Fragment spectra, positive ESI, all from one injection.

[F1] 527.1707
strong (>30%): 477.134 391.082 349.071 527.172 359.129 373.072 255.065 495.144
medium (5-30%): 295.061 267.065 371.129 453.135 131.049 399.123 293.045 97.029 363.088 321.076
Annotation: Tentative composition C31H27O8+. Another ion of the same compound would help confirm this. Retention 5.1 min.
Peak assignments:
- m/z 527.172 precursor
- m/z 495.144 C30H23O7+ (CH4O lost)
- m/z 477.134 C30H21O6+ (CH6O2 lost)
- m/z 453.135 C28H21O6+ (C3H6O2 lost)
- m/z 399.123 C25H19O5+
- m/z 391.082 C22H15O7+
- m/z 373.072 C22H13O6+
- m/z 371.129 C24H19O4+
- m/z 363.088 C21H15O6+
- m/z 359.129 C23H19O4+
- m/z 349.071 C20H13O6+
- m/z 321.076 C19H13O5+
- m/z 295.061 C17H11O5+
- m/z 293.045 C17H9O5+
- m/z 267.065 C16H11O4+
- m/z 255.065 C15H11O4+
- m/z 131.049 C9H7O+
- m/z 97.029 C5H5O2+

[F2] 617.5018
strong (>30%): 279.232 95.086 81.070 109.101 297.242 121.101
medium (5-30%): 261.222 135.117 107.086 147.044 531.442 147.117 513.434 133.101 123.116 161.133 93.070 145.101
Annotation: Formula candidates: C35H69O8+ (score 0.35, explains 100%). Low-mass fragments fit 161.133 C12H17+, 147.117 C11H15+, 145.101 C11H13+, 135.117 C10H15+, 133.101 C10H13+, 123.116 C9H15+, 121.101 C9H13+, 109.101 C8H13+, 107.086 C8H11+, 95.086 C7H11+, 93.070 C7H9+, 81.070 C6H9+. Retention 5.4 min.

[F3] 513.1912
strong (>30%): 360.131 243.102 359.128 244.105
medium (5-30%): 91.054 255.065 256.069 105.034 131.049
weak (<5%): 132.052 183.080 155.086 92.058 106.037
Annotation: The ion is C31H29O7+. A better scan would help confirm this. Some main peaks are unassigned, so the spectrum may be mixed. Retention 5.3 min.

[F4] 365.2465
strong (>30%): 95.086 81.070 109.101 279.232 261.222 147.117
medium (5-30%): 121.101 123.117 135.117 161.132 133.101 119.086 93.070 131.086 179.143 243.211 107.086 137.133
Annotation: Tentative composition C25H33O2+. Another ion of the same compound would help confirm this. Retention 5.1 min.
Peak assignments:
- m/z 261.222 C18H29O+
- m/z 243.211 C18H27+
- m/z 179.143 C12H19O+
- m/z 161.132 C12H17+
- m/z 147.117 C11H15+
- m/z 137.133 C10H17+
- m/z 135.117 C10H15+
- m/z 133.101 C10H13+
- m/z 131.086 C10H11+
- m/z 123.117 C9H15+
- m/z 121.101 C9H13+
- m/z 119.086 C9H11+
- m/z 109.101 C8H13+
- m/z 107.086 C8H11+
- m/z 95.086 C7H11+
- m/z 93.070 C7H9+
- m/z 81.070 C6H9+

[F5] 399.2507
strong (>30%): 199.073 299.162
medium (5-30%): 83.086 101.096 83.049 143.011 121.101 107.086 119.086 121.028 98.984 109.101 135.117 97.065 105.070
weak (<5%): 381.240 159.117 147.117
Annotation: Likely Tri(butoxyethyl)phosphate, CCCCOCCOP(=O)(OCCOCCCC)OCCOCCCC (C18H39O7P, [M+H]+). Retention 5.3 min.
Possible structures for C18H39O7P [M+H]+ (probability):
- Tri(butoxyethyl)phosphate, CCCCOCCOP(=O)(OCCOCCCC)OCCOCCCC, p=0.88
- none of these, p=0.12
Peak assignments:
- m/z 381.240 C18H38O6P+ (H2O lost)
- m/z 299.162 C12H28O6P+ from *OP(=O)(OCCOCCCC)OCCOCCCC
- m/z 199.073 C6H16O5P+
- m/z 159.117 C12H15+
- m/z 147.117 C11H15+
- m/z 143.011 C2H8O5P+
- m/z 135.117 C10H15+
- m/z 121.101 C9H13+
- m/z 121.028 C7H5O2+
- m/z 119.086 C9H11+
- m/z 109.101 C8H13+
- m/z 107.086 C8H11+
- m/z 105.070 C8H9+
- m/z 101.096 C6H13O+ from *CCOCCCC
- m/z 98.984 H4O4P+
- m/z 97.065 C6H9O+
- m/z 83.086 C6H11+
- m/z 83.049 C5H7O+

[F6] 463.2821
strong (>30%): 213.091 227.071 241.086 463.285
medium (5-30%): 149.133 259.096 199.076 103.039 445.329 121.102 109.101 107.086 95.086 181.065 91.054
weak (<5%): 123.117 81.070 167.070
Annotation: Tentative composition C30H39O4+. Another ion of the same compound would help confirm this. Retention 4.7 min.
Peak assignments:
- m/z 463.285 precursor
- m/z 259.096 C15H15O4+
- m/z 241.086 C15H13O3+
- m/z 227.071 C14H11O3+
- m/z 213.091 C14H13O2+
- m/z 199.076 C13H11O2+
- m/z 181.065 C13H9O+
- m/z 149.133 C11H17+
- m/z 123.117 C9H15+
- m/z 121.102 C9H13+
- m/z 109.101 C8H13+
- m/z 107.086 C8H11+
- m/z 103.039 C4H7O3+
- m/z 95.086 C7H11+
- m/z 91.054 C7H7+
- m/z 81.070 C6H9+

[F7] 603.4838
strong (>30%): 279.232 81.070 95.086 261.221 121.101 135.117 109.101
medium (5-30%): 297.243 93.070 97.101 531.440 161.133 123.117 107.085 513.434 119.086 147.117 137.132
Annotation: Ion C34H67O8+, likely [M+H]+ of C34H66O8; structure open. Retention 5.2 min.
Peak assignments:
- m/z 531.440 C34H59O4+ (H8O4 lost)
- m/z 513.434 C34H57O3+ (H10O5 lost)
- m/z 297.243 C18H33O3+
- m/z 279.232 C18H31O2+
- m/z 261.221 C18H29O+
- m/z 161.133 C12H17+
- m/z 147.117 C11H15+
- m/z 137.132 C10H17+
- m/z 135.117 C10H15+
- m/z 123.117 C9H15+
- m/z 121.101 C9H13+
- m/z 119.086 C9H11+
- m/z 109.101 C8H13+
- m/z 107.085 C8H11+
- m/z 97.101 C7H13+
- m/z 95.086 C7H11+
- m/z 93.070 C7H9+
- m/z 81.070 C6H9+

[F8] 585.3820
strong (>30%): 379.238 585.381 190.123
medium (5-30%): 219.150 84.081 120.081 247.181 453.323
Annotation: Low-mass fragments fit 120.081 C8H10N+, 84.081 C5H10N+. Retention 3.9 min.

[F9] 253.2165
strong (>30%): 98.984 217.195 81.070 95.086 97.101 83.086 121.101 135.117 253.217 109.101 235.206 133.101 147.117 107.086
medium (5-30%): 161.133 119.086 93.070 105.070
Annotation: The ion is C16H29O2+. Retention 4.6 min.
Peak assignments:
- m/z 253.217 precursor
- m/z 235.206 C16H27O+ (H2O lost)
- m/z 217.195 C16H25+ (2 H2O lost)
- m/z 135.117 C10H15+
- m/z 133.101 C10H13+
- m/z 121.101 C9H13+
- m/z 119.086 C9H11+
- m/z 109.101 C8H13+
- m/z 107.086 C8H11+
- m/z 105.070 C8H9+
- m/z 97.101 C7H13+
- m/z 95.086 C7H11+
- m/z 93.070 C7H9+
- m/z 83.086 C6H11+
- m/z 81.070 C6H9+

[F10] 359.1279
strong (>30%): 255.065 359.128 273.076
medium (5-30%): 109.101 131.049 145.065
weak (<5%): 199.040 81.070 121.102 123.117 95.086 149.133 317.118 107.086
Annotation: Ion C23H19O4+, likely [M+H]+ of C23H18O4; structure open. Retention 5.4 min.
Possible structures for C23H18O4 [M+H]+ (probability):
- Cc1c(O)c(C(=O)C=Cc2ccccc2)c(C=Cc2ccccc2)oc1=O (in silico), p=0.17
- none of these, p=0.83
Peak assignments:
- m/z 359.128 precursor
- m/z 255.065 C15H11O4+
- m/z 199.040 C12H7O3+
- m/z 145.065 C10H9O+
- m/z 131.049 C9H7O+

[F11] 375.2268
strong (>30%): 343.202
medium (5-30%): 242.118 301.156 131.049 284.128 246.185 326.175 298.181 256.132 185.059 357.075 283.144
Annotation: Ion C21H31N2O4+, likely [M+H]+ of C21H30N2O4; structure open. Retention 4.1 min.
Peak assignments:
- m/z 343.202 C20H27N2O3+ (CH4O lost)
- m/z 326.175 C20H24NO3+ (CH7NO lost)
- m/z 301.156 C17H21N2O3+ (C4H10O lost)
- m/z 298.181 C19H24NO2+ (C2H7NO2 lost)
- m/z 256.132 C16H18NO2+
- m/z 246.185 C16H24NO+
- m/z 242.118 C15H16NO2+
- m/z 185.059 C12H9O2+
- m/z 131.049 C9H7O+

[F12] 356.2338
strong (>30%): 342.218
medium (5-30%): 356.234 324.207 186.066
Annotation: Ion C21H30N3O2+, likely [M+H]+ of C21H29N3O2; structure open. Retention 4.9 min.
Peak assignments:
- m/z 356.234 precursor
- m/z 342.218 C20H28N3O2+ (CH2 lost)
- m/z 324.207 C20H26N3O+ (CH4O lost)
- m/z 186.066 C10H8N3O+

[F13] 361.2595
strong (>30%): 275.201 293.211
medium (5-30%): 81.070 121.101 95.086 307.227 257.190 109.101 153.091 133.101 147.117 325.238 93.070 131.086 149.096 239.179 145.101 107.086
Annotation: Ion C19H37O6+, likely [M+H]+ of C19H36O6; structure open. A better scan would help confirm this. Retention 4.3 min.
Peak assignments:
- m/z 325.238 C19H33O4+ (2 H2O lost)
- m/z 307.227 C19H31O3+ (3 H2O lost)
- m/z 293.211 C18H29O3+ (CH8O3 lost)
- m/z 275.201 C18H27O2+ (CH10O4 lost)
- m/z 257.190 C18H25O+
- m/z 153.091 C9H13O2+
- m/z 149.096 C10H13O+
- m/z 147.117 C11H15+
- m/z 145.101 C11H13+
- m/z 133.101 C10H13+
- m/z 131.086 C10H11+
- m/z 121.101 C9H13+
- m/z 109.101 C8H13+
- m/z 107.086 C8H11+
- m/z 95.086 C7H11+
- m/z 93.070 C7H9+
- m/z 81.070 C6H9+

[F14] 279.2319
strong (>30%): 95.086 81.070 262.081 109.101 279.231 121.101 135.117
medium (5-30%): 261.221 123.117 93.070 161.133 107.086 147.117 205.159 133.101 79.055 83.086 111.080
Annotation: Likely the lipid FA 18:3 (C18H30O2, [M+H]+). Retention 4.9 min.
Peak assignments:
- m/z 279.231 precursor
- m/z 261.221 C18H29O+ (H2O lost)
- m/z 205.159 C14H21O+ (C4H10O lost)
- m/z 161.133 C12H17+
- m/z 147.117 C11H15+
- m/z 135.117 C10H15+
- m/z 133.101 C10H13+
- m/z 123.117 C9H15+
- m/z 121.101 C9H13+
- m/z 111.080 C7H11O+
- m/z 109.101 C8H13+
- m/z 107.086 C8H11+
- m/z 95.086 C7H11+
- m/z 93.070 C7H9+
- m/z 83.086 C6H11+
- m/z 81.070 C6H9+
- m/z 79.055 C6H7+

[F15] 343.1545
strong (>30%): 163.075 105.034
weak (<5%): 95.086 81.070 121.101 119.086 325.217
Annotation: [M+H]+ of C20H22O5; best candidate, uncertain: Di(propylene glycol) dibenzoate, CC(COCC(C)OC(=O)c1ccccc1)OC(=O)c1ccccc1. Class: Benzene and substituted derivatives. Retention 5.3 min.
Possible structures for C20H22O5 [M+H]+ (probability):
- Di(propylene glycol) dibenzoate, CC(COCC(C)OC(=O)c1ccccc1)OC(=O)c1ccccc1, p=0.59
- 2-(2-benzoyloxypropoxy)propyl benzoate, CC(COC(=O)c1ccccc1)OCC(C)OC(=O)c1ccccc1, p=0.11
- 3-(3-benzoyloxypropoxy)propyl benzoate, O=C(OCCCOCCCOC(=O)c1ccccc1)c1ccccc1, p=0.10
- 2-(1-benzoyloxypropan-2-yloxy)propyl benzoate, CC(COC(=O)c1ccccc1)OC(C)COC(=O)c1ccccc1, p=0.09
- none of these, p=0.11
Peak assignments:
- m/z 163.075 C10H11O2+
- m/z 105.034 C7H5O+
- m/z 95.086 C7H11+
- m/z 81.070 C6H9+

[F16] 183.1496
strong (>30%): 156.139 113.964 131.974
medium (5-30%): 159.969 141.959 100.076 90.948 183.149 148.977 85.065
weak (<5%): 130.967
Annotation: The ion is C10H19N2O+. A better scan would help confirm this. Some main peaks are unassigned, so the spectrum may be mixed. Retention 2.9 min.

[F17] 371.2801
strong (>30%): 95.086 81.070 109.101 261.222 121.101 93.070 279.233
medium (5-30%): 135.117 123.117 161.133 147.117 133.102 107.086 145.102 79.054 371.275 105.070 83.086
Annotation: Tentative composition C21H39O5+. A better scan would help confirm this. Retention 4.9 min.
Peak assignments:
- m/z 279.233 C18H31O2+ (C3H8O3 lost)
- m/z 261.222 C18H29O+
- m/z 161.133 C12H17+
- m/z 147.117 C11H15+
- m/z 145.102 C11H13+
- m/z 135.117 C10H15+
- m/z 133.102 C10H13+
- m/z 123.117 C9H15+
- m/z 121.101 C9H13+
- m/z 109.101 C8H13+
- m/z 107.086 C8H11+
- m/z 105.070 C8H9+
- m/z 95.086 C7H11+
- m/z 93.070 C7H9+
- m/z 83.086 C6H11+
- m/z 81.070 C6H9+
- m/z 79.054 C6H7+

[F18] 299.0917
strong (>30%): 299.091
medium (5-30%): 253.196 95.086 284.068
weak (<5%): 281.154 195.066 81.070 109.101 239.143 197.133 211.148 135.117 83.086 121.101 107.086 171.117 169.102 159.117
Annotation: Tentative composition C17H15O5+. A better scan would help confirm this. Retention 4.9 min.

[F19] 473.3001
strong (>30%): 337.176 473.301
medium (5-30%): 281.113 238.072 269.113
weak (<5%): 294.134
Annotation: Formula candidates: C27H41N2O5+ (score 0.18, explains 97%). Retention 5.0 min.

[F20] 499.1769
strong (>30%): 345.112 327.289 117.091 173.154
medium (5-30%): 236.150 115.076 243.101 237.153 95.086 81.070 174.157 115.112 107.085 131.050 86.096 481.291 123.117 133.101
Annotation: Low-mass fragments fit 133.101 C10H13+, 123.117 C9H15+, 107.085 C8H11+, 95.086 C7H11+, 86.096 C5H12N+, 81.070 C6H9+. Retention 5.2 min.

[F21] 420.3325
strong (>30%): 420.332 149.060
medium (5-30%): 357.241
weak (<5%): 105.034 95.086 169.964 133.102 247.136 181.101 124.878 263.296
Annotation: Ion C22H46NO6+, likely [M+NH4]+ of C22H42O6; structure open. A better scan would help confirm this. Retention 5.0 min.
Peak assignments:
- m/z 420.332 precursor
- m/z 181.101 C14H13+
- m/z 149.060 C9H9O2+
- m/z 133.102 C10H13+
- m/z 105.034 C7H5O+
- m/z 95.086 C7H11+

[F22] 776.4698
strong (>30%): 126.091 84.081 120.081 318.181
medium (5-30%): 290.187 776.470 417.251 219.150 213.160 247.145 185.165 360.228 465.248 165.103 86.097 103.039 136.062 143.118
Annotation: Low-mass fragments fit 120.081 C8H10N+, 103.039 C4H7O3+, 86.097 C5H12N+, 84.081 C5H10N+. Often a marker: 120.081 (phenylalanine immonium), 84.081 (lysine or pipecolate immonium); isomers are possible. Retention 4.8 min.

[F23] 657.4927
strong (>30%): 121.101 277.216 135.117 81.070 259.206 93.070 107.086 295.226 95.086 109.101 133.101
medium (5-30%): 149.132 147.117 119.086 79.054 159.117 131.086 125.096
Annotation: Formula candidates: C37H69O9+ (score 0.42, explains 100%); C41H69O4S+ (score 0.09, explains 100%). Low-mass fragments fit 159.117 C12H15+, 149.132 C11H17+, 147.117 C11H15+, 135.117 C10H15+, 133.101 C10H13+, 131.086 C10H11+, 121.101 C9H13+, 119.086 C9H11+, 109.101 C8H13+, 107.086 C8H11+, 95.086 C7H11+, 93.070 C7H9+, 81.070 C6H9+, 79.054 C6H7+. Retention 5.2 min.

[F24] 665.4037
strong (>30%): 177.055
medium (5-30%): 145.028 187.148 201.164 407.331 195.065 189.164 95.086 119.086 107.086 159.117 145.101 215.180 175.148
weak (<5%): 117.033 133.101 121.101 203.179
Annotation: Ion C40H57O8+, likely [M+H]+ of C40H56O8; structure open. Retention 5.2 min.
Possible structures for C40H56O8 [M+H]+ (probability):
- 3-O-trans-Feruloyleuscaphic acid, COc1cc(C=CC(=O)OC2C(O)CC3(C)C(CCC4(C)C3CC=C3C5C(C(=O)O)(CCC(C)C5(C)O)CCC34C)C2(C)C)ccc1O, p=0.14
- COc1cc(C=CC(=O)OCC2(C)C(O)C(O)CC3(C)C2CCC2(C)C3CC=C3C4CC(C)(C)CCC4(C(=O)O)CCC32C)ccc1O (in silico), p=0.03
- none of these, p=0.83
Peak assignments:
- m/z 407.331 C29H43O+
- m/z 215.180 C16H23+
- m/z 203.179 C15H23+
- m/z 201.164 C15H21+
- m/z 195.065 C10H11O4+
- m/z 189.164 C14H21+
- m/z 187.148 C14H19+
- m/z 177.055 C10H9O3+
- m/z 175.148 C13H19+
- m/z 159.117 C12H15+
- m/z 145.101 C11H13+
- m/z 145.028 C9H5O2+
- m/z 133.101 C10H13+
- m/z 121.101 C9H13+
- m/z 119.086 C9H11+
- m/z 117.033 C8H5O+
- m/z 107.086 C8H11+
- m/z 95.086 C7H11+

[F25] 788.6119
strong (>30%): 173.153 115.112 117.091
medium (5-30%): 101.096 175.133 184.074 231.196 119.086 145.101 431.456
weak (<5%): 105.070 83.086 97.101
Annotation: Ion C40H86NO13+, likely [M+NH4]+ of C40H82O13; structure open. Class: Organooxygen compounds. Retention 5.7 min.
Possible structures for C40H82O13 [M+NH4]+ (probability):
- CCCCOCC(C)OCC(C)OCC(C)OCC(C)OCC(C)OCC(C)OCC(C)OCC(C)OCC(C)OCC(C)OCC(C)OCC(C)O, p=0.49
- CCCCOC(C)COC(C)COC(C)COC(C)COC(C)COC(C)COC(C)COC(C)COC(C)COC(C)COC(C)COC(C)CO, p=0.15
- none of these, p=0.36
Peak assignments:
- m/z 231.196 C13H27O3+
- m/z 175.133 C9H19O3+
- m/z 173.153 C10H21O2+
- m/z 145.101 C11H13+
- m/z 119.086 C9H11+
- m/z 117.091 C6H13O2+
- m/z 115.112 C7H15O+
- m/z 105.070 C8H9+
- m/z 101.096 C6H13O+
- m/z 97.101 C7H13+
- m/z 83.086 C6H11+

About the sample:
Organisms in the study include: Pseudomonas, Bacillus, Melon
Mass spectrometer: Q Exactive
Treatment: Pseudomonas 1606
Material: soil
Data set: bacterized plants
Keywords: Bacterized plants
Accession: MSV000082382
